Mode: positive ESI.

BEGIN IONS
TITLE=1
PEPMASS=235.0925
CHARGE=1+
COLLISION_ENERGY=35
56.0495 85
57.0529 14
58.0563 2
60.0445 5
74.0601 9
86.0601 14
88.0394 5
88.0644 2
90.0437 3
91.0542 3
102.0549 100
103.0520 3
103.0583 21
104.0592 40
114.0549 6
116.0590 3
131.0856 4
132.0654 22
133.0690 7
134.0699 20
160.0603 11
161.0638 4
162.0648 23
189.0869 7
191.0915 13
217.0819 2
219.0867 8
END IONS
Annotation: [M+H]+ of C8H14N2O6; best candidate, uncertain: Ethylenediaminetriacetic acid, O=C(O)CNCCN(CC(=O)O)CC(=O)O. Class: Carboxylic acids and derivatives. Retention time: 329 s.
Structure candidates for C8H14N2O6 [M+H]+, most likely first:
- 0.61 Ethylenediaminetriacetic acid, O=C(O)CNCCN(CC(=O)O)CC(=O)O
- 0.39 not listed
Fragment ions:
- 56.0495 C3H6N+
- 60.0445 C2H6NO+
- 74.0601 C3H8NO+
- 86.0601 C4H8NO+
- 88.0394 C3H6NO2+
- 102.0549 C4H8NO2+
- 114.0549 C5H8NO2+
- 132.0654 C5H10NO3+
- 160.0603 C6H10NO4+ (loss of C2H5NO2)
- 189.0869 C7H13N2O4+ (loss of CH2O2)

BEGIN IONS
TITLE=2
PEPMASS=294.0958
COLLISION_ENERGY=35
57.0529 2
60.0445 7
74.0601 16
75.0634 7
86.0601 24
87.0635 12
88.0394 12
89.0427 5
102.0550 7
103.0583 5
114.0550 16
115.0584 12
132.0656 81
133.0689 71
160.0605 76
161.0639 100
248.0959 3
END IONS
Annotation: By mass alone: 160.0605 C6H10NO4+, 132.0656 C5H10NO3+, 114.0550 C5H8NO2+, 102.0550 C4H8NO2+, 88.0394 C3H6NO2+, 86.0601 C4H8NO+, 74.0601 C3H8NO+, 60.0445 C2H6NO+. The spectrum may be mixed. Retention time: 329 s.

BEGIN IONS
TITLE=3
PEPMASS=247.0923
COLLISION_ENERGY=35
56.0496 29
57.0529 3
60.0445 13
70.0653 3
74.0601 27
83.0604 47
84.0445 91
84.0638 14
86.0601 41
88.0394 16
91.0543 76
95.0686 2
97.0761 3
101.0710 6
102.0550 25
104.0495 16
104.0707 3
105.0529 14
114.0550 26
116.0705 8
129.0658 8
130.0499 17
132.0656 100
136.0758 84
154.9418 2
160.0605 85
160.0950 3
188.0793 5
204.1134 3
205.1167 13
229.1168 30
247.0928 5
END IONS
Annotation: Tentative composition C9H15N2O6+. The spectrum may be mixed. Retention time: 330 s.
Fragment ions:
- 56.0496 C3H6N+
- 60.0445 C2H6NO+
- 74.0601 C3H8NO+
- 83.0604 C4H7N2+
- 84.0445 C4H6NO+
- 86.0601 C4H8NO+
- 88.0394 C3H6NO2+
- 91.0543 C7H7+
- 101.0710 C4H9N2O+
- 102.0550 C4H8NO2+
- 104.0495 C7H6N+
- 114.0550 C5H8NO2+
- 116.0705 C5H10NO2+
- 129.0658 C5H9N2O2+
- 130.0499 C5H8NO3+
- 132.0656 C5H10NO3+
- 136.0758 C8H10NO+
- 160.0605 C6H10NO4+ (loss of C3H5NO2)
- 247.0928 precursor

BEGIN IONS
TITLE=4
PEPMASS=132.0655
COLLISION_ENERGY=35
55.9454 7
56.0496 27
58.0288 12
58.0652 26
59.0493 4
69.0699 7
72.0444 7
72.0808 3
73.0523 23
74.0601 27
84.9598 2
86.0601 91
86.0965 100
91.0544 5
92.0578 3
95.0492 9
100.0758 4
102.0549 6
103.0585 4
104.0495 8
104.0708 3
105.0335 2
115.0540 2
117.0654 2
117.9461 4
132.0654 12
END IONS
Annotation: Ion formula C5H10NO3+; adduct and structure open. May be an in-source fragment. Retention time: 330 s.
Fragment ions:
- 56.0496 C3H6N+ (loss of C2H4O3)
- 58.0288 C2H4NO+ (loss of C3H6O2)
- 58.0652 C3H8N+ (loss of C2H2O3)
- 59.0493 C3H7O+ (loss of C2H3NO2)
- 72.0444 C3H6NO+ (loss of C2H4O2)
- 74.0601 C3H8NO+ (loss of C2H2O2)
- 86.0601 C4H8NO+ (loss of CH2O2)
- 102.0549 C4H8NO2+ (loss of CH2O)
- 132.0654 precursor

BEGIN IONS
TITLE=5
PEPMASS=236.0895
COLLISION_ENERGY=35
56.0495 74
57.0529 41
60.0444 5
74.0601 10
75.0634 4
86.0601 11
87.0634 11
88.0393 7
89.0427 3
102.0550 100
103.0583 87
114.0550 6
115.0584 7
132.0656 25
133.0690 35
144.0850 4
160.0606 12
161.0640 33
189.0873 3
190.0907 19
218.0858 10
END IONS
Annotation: By mass alone: 160.0606 C6H10NO4+, 132.0656 C5H10NO3+, 114.0550 C5H8NO2+, 102.0550 C4H8NO2+, 88.0393 C3H6NO2+, 86.0601 C4H8NO+, 74.0601 C3H8NO+, 56.0495 C3H6N+. The spectrum may be mixed. Retention time: 331 s.

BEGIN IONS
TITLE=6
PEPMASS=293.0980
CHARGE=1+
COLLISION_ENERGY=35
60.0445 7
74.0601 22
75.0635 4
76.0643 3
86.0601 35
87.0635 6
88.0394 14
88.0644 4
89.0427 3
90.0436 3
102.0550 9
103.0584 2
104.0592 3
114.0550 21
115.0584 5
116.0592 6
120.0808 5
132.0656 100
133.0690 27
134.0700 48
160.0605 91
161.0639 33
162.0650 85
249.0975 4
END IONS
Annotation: [M+H]+ of C10H16N2O8, probably EDTA, O=C(O)CN(CCN(CC(=O)O)CC(=O)O)CC(=O)O. Class: Carboxylic acids and derivatives. Retention time: 332 s.
Structure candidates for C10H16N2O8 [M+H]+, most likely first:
- 0.77 EDTA, O=C(O)CN(CCN(CC(=O)O)CC(=O)O)CC(=O)O
- 0.03 CC(N(CC(=O)O)CC(=O)O)N(CC(=O)O)CC(=O)O
- 0.20 not listed
Fragment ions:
- 60.0445 C2H6NO+
- 74.0601 C3H8NO+
- 86.0601 C4H8NO+
- 88.0394 C3H6NO2+
- 102.0550 C4H8NO2+
- 114.0550 C5H8NO2+
- 120.0808 C8H10N+
- 132.0656 C5H10NO3+
- 160.0605 C6H10NO4+ (*CCN(CC(=O)O)CC(=O)O)

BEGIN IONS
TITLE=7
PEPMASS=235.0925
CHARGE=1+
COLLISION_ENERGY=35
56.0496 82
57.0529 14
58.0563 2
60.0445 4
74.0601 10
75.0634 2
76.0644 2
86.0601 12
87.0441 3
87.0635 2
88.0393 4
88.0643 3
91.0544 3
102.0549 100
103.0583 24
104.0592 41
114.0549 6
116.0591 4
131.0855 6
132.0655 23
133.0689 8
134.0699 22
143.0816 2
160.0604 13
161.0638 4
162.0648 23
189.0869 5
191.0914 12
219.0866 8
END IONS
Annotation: [M+H]+ of C8H14N2O6; best candidate, uncertain: Ethylenediaminetriacetic acid, O=C(O)CNCCN(CC(=O)O)CC(=O)O. Class: Carboxylic acids and derivatives. Retention time: 332 s.
Structure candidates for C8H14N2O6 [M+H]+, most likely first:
- 0.61 Ethylenediaminetriacetic acid, O=C(O)CNCCN(CC(=O)O)CC(=O)O
- 0.39 not listed
Fragment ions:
- 56.0496 C3H6N+
- 74.0601 C3H8NO+
- 86.0601 C4H8NO+
- 88.0393 C3H6NO2+
- 102.0549 C4H8NO2+
- 114.0549 C5H8NO2+
- 132.0655 C5H10NO3+
- 160.0604 C6H10NO4+ (loss of C2H5NO2)
- 189.0869 C7H13N2O4+ (loss of CH2O2)

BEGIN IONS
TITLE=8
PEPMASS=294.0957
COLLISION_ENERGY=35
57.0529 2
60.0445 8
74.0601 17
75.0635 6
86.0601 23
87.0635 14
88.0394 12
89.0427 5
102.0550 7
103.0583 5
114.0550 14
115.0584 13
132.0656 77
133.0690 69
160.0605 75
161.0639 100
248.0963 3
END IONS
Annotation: By mass alone: 160.0605 C6H10NO4+, 132.0656 C5H10NO3+, 114.0550 C5H8NO2+, 102.0550 C4H8NO2+, 88.0394 C3H6NO2+, 86.0601 C4H8NO+, 74.0601 C3H8NO+, 60.0445 C2H6NO+. The spectrum may be mixed. Retention time: 332 s.

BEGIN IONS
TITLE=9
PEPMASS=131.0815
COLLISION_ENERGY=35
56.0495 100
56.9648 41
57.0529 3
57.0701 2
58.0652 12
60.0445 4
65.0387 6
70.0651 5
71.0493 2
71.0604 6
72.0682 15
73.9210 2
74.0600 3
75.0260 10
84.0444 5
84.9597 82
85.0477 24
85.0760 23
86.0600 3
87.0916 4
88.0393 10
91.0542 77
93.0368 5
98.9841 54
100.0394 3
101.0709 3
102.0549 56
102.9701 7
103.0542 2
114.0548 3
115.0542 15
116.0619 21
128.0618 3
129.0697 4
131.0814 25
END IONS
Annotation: Likely formula C5H10N2O2 ([M+H]+, ion C5H11N2O2+). Some main peaks are unassigned, so the spectrum may be mixed. Retention time: 332 s.

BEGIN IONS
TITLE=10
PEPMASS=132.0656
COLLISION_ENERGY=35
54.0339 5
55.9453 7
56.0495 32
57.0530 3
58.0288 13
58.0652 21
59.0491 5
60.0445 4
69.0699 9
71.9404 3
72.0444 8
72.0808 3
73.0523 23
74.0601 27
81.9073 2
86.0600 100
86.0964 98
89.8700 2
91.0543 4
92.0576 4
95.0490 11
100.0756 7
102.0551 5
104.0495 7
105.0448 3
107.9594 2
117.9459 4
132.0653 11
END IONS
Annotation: Likely formula C5H9NO3 ([M+H]+, ion C5H10NO3+). Retention time: 333 s.
Fragment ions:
- 54.0339 C3H4N+ (loss of C2H6O3)
- 56.0495 C3H6N+ (loss of C2H4O3)
- 58.0288 C2H4NO+ (loss of C3H6O2)
- 58.0652 C3H8N+ (loss of C2H2O3)
- 59.0491 C3H7O+ (loss of C2H3NO2)
- 60.0445 C2H6NO+ (loss of C3H4O2)
- 72.0444 C3H6NO+ (loss of C2H4O2)
- 74.0601 C3H8NO+ (loss of C2H2O2)
- 86.0600 C4H8NO+ (loss of CH2O2)
- 102.0551 C4H8NO2+ (loss of CH2O)
- 132.0653 precursor

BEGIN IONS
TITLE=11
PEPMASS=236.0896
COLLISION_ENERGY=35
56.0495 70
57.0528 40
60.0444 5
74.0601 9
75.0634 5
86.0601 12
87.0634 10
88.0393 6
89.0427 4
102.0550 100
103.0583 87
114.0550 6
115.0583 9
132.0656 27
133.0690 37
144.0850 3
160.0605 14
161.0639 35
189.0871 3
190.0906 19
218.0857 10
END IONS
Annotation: By mass alone: 160.0605 C6H10NO4+, 132.0656 C5H10NO3+, 114.0550 C5H8NO2+, 102.0550 C4H8NO2+, 88.0393 C3H6NO2+, 86.0601 C4H8NO+, 74.0601 C3H8NO+, 60.0444 C2H6NO+, 56.0495 C3H6N+. The spectrum may be mixed. Retention time: 334 s.

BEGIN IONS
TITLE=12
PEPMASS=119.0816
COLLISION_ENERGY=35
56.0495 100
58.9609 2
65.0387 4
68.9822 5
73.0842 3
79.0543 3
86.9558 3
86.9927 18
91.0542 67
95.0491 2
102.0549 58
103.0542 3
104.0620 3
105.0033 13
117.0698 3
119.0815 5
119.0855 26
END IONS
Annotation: Likely formula C4H10N2O2 ([M+H]+, ion C4H11N2O2+). The spectrum may be mixed. Retention time: 334 s.
Structure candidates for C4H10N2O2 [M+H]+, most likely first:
- 0.47 2,4-Diaminobutyric acid, NCCC(N)C(=O)O
- 0.15 N-(2-Aminoethyl)glycine, NCCNCC(=O)O
- 0.03 2,3-diaminobutanoic acid, CC(N)C(N)C(=O)O
- 0.35 not listed
Fragment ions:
- 56.0495 C3H6N+ (loss of CH5NO2)
- 102.0549 C4H8NO2+ (loss of NH3)
- 119.0815 precursor

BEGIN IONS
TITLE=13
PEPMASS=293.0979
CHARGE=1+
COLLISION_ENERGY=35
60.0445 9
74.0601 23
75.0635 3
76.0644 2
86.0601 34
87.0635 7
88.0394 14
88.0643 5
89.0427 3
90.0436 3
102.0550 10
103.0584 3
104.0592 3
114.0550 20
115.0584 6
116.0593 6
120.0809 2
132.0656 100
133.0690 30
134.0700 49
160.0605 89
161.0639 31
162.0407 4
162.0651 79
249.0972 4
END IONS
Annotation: [M+H]+ of C10H16N2O8, probably EDTA, O=C(O)CN(CCN(CC(=O)O)CC(=O)O)CC(=O)O. Class: Carboxylic acids and derivatives. Retention time: 334 s.
Structure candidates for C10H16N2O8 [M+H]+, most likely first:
- 0.77 EDTA, O=C(O)CN(CCN(CC(=O)O)CC(=O)O)CC(=O)O
- 0.03 CC(N(CC(=O)O)CC(=O)O)N(CC(=O)O)CC(=O)O
- 0.20 not listed
Fragment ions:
- 60.0445 C2H6NO+
- 74.0601 C3H8NO+
- 86.0601 C4H8NO+
- 88.0394 C3H6NO2+
- 102.0550 C4H8NO2+
- 114.0550 C5H8NO2+
- 132.0656 C5H10NO3+
- 160.0605 C6H10NO4+ (*CCN(CC(=O)O)CC(=O)O)

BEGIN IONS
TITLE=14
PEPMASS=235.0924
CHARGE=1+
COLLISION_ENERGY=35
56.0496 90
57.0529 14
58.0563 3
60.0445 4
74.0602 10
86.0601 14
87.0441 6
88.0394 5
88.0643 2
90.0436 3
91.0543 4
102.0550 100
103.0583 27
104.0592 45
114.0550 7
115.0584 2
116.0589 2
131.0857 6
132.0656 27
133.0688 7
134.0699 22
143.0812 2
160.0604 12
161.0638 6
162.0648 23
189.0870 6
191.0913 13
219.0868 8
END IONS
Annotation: [M+H]+ of C8H14N2O6; best candidate, uncertain: Ethylenediaminetriacetic acid, O=C(O)CNCCN(CC(=O)O)CC(=O)O. Class: Carboxylic acids and derivatives. Retention time: 335 s.
Structure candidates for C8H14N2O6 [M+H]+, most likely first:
- 0.61 Ethylenediaminetriacetic acid, O=C(O)CNCCN(CC(=O)O)CC(=O)O
- 0.39 not listed
Fragment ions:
- 56.0496 C3H6N+
- 74.0602 C3H8NO+
- 86.0601 C4H8NO+
- 87.0441 C4H7O2+
- 88.0394 C3H6NO2+
- 91.0543 C7H7+
- 102.0550 C4H8NO2+
- 114.0550 C5H8NO2+
- 132.0656 C5H10NO3+
- 160.0604 C6H10NO4+ (loss of C2H5NO2)
- 189.0870 C7H13N2O4+ (loss of CH2O2)

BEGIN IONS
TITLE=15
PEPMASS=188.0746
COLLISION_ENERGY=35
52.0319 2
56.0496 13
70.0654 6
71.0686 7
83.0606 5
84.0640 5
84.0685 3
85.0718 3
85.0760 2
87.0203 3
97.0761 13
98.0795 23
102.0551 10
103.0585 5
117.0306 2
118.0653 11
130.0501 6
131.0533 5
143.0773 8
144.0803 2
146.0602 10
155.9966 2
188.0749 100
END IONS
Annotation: Ion formula C7H11N2O4+; adduct and structure open. What was isolated is the M+1 isotope of that ion. Retention time: 335 s.

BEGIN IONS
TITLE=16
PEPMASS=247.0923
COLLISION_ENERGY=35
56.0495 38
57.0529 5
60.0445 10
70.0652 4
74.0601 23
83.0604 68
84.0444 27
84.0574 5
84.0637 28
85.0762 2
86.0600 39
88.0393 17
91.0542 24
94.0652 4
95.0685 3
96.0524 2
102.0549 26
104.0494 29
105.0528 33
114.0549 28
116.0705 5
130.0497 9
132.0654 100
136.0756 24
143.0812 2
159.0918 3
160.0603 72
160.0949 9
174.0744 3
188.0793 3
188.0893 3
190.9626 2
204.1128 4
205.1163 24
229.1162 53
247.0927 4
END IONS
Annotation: Tentative composition C9H15N2O6+. Class: Carboxylic acids and derivatives. The spectrum may be mixed. Retention time: 335 s.
Structure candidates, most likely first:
- 0.22 O=C(O)CN(CO)CCN(CC(=O)O)CC(=O)O as [M+H-H2O]+
- 0.06 NC(CC(=O)O)C(=O)N1CC(O)CC1C(=O)O as [M+H]+
- 0.04 O=C=C(O)CN(CCNCC(=O)O)CC(=O)O as [M+H]+
- 0.68 not listed
Fragment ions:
- 56.0495 C3H6N+
- 60.0445 C2H6NO+
- 74.0601 C3H8NO+
- 83.0604 C4H7N2+
- 84.0444 C4H6NO+
- 86.0600 C4H8NO+
- 88.0393 C3H6NO2+
- 91.0542 C7H7+
- 102.0549 C4H8NO2+
- 104.0494 C7H6N+
- 114.0549 C5H8NO2+
- 116.0705 C5H10NO2+
- 130.0497 C5H8NO3+
- 132.0654 C5H10NO3+
- 136.0756 C8H10NO+
- 160.0603 C6H10NO4+ (loss of C3H5NO2)
- 247.0927 precursor

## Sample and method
MS platform: Thermo Orbitrap ID-X tribrid
Study design: Plasma metabolomics of adult COVID-19 patients to find metabolite changes linked to disease severity (non-severe outpatients versus severe hospitalized patients).
Run type: pooled QC
Sample metadata: chromatography: Reversed phase; Thermo Accucore C18 (100 2.1mm, 2.6um); material: Blood (plasma)
Study: Metabolomics of COVID patients
Accession: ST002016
